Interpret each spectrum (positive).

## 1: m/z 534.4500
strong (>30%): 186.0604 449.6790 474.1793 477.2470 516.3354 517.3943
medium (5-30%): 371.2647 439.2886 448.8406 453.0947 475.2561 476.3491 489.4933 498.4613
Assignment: Best ion formula, uncertain: C33H60NO4+. A better scan would help confirm this. Some main peaks are unassigned, so the spectrum may be mixed. Observed at 30.2 min.

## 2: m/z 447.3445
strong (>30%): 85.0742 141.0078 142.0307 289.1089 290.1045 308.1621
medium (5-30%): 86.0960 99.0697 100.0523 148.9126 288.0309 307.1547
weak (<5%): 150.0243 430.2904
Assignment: Best ion formula, uncertain: C28H47O4+. A better scan would help confirm this. Some main peaks are unassigned, so the spectrum may be mixed. Observed at 30.6 min.

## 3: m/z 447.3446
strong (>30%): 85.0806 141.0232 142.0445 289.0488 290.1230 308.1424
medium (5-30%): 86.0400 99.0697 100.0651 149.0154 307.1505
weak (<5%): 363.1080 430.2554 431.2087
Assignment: Best ion formula, uncertain: C28H47O4+. A better scan would help confirm this. Some main peaks are unassigned, so the spectrum may be mixed. Observed at 31.8 min.

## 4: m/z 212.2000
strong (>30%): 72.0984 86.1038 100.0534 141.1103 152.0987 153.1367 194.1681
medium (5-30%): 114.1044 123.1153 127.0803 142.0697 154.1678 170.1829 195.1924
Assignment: Best ion formula, uncertain: C13H26NO+. A better scan would help confirm this. Some main peaks are unassigned, so the spectrum may be mixed. Observed at 30.0 min.

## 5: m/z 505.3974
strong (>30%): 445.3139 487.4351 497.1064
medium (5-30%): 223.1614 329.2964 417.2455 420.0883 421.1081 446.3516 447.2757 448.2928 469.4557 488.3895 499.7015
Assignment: Best ion formula, uncertain: C30H53N2O4+. A better scan would help confirm this. Some main peaks are unassigned, so the spectrum may be mixed. Observed at 30.4 min.

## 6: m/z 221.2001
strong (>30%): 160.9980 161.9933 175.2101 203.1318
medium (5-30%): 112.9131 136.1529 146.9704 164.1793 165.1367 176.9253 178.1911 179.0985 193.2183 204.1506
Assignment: Mass differences fit C4H8 to 165.1367. Observed at 30.2 min.

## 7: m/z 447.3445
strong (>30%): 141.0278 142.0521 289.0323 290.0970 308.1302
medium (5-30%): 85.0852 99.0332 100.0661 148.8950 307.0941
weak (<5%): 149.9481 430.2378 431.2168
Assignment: Best ion formula, uncertain: C28H47O4+. A better scan would help confirm this. Some main peaks are unassigned, so the spectrum may be mixed. Observed at 32.0 min.

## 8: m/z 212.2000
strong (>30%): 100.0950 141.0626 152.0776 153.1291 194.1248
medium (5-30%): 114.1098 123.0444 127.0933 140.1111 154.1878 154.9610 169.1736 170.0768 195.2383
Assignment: Best ion formula, uncertain: C13H26NO+. Some main peaks are unassigned, so the spectrum may be mixed. Observed at 31.3 min.

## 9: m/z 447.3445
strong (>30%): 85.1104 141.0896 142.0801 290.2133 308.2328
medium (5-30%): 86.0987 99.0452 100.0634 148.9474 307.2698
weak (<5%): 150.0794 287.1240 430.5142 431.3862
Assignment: Best ion formula, uncertain: C28H47O4+. A better scan would help confirm this. Some main peaks are unassigned, so the spectrum may be mixed. Observed at 30.3 min.

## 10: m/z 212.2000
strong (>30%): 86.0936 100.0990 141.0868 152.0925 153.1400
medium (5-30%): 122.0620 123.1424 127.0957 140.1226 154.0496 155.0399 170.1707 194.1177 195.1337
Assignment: Best ion formula, uncertain: C13H26NO+. A better scan would help confirm this. Some main peaks are unassigned, so the spectrum may be mixed. Observed at 30.5 min.

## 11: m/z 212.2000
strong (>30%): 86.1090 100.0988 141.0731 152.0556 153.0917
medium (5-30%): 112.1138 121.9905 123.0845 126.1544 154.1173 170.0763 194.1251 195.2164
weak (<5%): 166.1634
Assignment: Best ion formula, uncertain: C13H26NO+. Some main peaks are unassigned, so the spectrum may be mixed. Observed at 30.8 min.

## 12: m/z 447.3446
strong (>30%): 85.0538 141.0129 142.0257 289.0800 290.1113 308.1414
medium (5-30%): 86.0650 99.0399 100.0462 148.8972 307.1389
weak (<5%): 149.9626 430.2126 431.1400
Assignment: Best ion formula, uncertain: C28H47O4+. A better scan would help confirm this. Some main peaks are unassigned, so the spectrum may be mixed. Observed at 31.1 min.

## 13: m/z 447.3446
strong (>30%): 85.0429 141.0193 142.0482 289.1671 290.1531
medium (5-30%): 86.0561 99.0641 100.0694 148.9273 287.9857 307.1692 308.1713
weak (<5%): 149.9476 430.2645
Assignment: Best ion formula, uncertain: C28H47O4+. A better scan would help confirm this. Observed at 31.5 min.

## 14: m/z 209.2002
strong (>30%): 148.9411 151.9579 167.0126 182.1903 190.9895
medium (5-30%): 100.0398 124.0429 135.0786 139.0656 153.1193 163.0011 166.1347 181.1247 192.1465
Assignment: Mass differences fit HCN to 182.1903. Observed at 30.7 min.

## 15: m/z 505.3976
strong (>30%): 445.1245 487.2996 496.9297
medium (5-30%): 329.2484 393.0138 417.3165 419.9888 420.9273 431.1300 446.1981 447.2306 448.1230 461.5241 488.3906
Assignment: Best ion formula, uncertain: C30H53N2O4+. A better scan would help confirm this. Some main peaks are unassigned, so the spectrum may be mixed. Observed at 31.1 min.

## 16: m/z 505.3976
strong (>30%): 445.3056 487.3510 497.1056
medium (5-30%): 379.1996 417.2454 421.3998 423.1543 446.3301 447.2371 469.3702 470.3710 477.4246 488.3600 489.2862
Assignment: Best ion formula, uncertain: C30H53N2O4+. A better scan would help confirm this. Some main peaks are unassigned, so the spectrum may be mixed. Observed at 29.7 min.

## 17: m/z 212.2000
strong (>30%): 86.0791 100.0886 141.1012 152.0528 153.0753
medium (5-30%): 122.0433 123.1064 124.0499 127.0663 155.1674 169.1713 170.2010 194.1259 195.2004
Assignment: Best ion formula, uncertain: C13H26NO+. Some main peaks are unassigned, so the spectrum may be mixed. Observed at 30.7 min.

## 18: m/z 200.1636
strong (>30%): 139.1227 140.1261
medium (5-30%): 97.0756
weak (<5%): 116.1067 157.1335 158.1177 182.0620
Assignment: Best ion formula, uncertain: C11H22NO2+. A better scan would help confirm this. Observed at 29.6 min.

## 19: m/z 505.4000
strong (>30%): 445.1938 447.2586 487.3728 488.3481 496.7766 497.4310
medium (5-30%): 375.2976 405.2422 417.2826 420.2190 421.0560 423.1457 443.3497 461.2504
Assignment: Best ion formula, uncertain: C30H53N2O4+. A better scan would help confirm this. Some main peaks are unassigned, so the spectrum may be mixed. Observed at 31.6 min.

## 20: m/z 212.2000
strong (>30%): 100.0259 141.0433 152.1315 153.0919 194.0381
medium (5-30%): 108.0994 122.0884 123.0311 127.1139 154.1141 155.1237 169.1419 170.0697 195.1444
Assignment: Best ion formula, uncertain: C13H26NO+. A better scan would help confirm this. Some main peaks are unassigned, so the spectrum may be mixed. Observed at 31.1 min.

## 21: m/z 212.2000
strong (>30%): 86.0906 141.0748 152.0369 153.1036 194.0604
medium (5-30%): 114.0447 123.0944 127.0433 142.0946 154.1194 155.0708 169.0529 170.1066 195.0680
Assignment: Best ion formula, uncertain: C13H26NO+. A better scan would help confirm this. Some main peaks are unassigned, so the spectrum may be mixed. Observed at 30.1 min.

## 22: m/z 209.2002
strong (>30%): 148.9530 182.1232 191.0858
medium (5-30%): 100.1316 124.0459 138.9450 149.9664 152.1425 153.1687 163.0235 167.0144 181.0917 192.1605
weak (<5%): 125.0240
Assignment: Best ion formula, uncertain: C13H25N2+. A better scan would help confirm this. Some main peaks are unassigned, so the spectrum may be mixed. Observed at 29.7 min.

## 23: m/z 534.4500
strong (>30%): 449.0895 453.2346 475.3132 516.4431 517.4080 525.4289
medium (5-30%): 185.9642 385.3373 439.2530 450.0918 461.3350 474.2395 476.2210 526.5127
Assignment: Best ion formula, uncertain: C33H60NO4+. Observed at 30.0 min.

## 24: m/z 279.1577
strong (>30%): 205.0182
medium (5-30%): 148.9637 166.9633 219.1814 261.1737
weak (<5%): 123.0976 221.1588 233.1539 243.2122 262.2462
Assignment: Ion formula C16H23O4+; adduct and structure open. A better scan would help confirm this. Some main peaks are unassigned, so the spectrum may be mixed. Observed at 32.0 min.

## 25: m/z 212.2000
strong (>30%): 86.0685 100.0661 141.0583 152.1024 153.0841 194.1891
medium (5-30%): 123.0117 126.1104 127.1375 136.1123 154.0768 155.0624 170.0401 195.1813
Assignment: Best ion formula, uncertain: C13H26NO+. Some main peaks are unassigned, so the spectrum may be mixed. Observed at 31.8 min.

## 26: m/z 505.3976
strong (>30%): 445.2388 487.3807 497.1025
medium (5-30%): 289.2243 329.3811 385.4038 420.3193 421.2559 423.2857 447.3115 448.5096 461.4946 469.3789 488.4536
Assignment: Best ion formula, uncertain: C30H53N2O4+. A better scan would help confirm this. Observed at 31.5 min.

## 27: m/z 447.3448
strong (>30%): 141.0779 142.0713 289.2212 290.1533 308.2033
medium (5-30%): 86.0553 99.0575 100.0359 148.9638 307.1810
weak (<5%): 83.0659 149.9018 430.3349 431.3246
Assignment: Best ion formula, uncertain: C28H47O4+. A better scan would help confirm this. Some main peaks are unassigned, so the spectrum may be mixed. Observed at 30.8 min.

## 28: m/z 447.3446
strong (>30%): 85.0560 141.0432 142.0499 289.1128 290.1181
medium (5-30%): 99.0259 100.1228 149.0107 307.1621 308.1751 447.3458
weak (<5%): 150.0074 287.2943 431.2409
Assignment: Best ion formula, uncertain: C28H47O4+. A better scan would help confirm this. Some main peaks are unassigned, so the spectrum may be mixed. Observed at 31.3 min.

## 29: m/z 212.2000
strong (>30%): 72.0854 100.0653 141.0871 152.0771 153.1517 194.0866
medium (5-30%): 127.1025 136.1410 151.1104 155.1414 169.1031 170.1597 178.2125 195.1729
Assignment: Best ion formula, uncertain: C13H26NO+. A better scan would help confirm this. Some main peaks are unassigned, so the spectrum may be mixed. Observed at 31.9 min.

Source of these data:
Acquired on: LTQ Velos ETD
Method: LC-MS/MS lipidomics, positive mode
Run type: blank
Project: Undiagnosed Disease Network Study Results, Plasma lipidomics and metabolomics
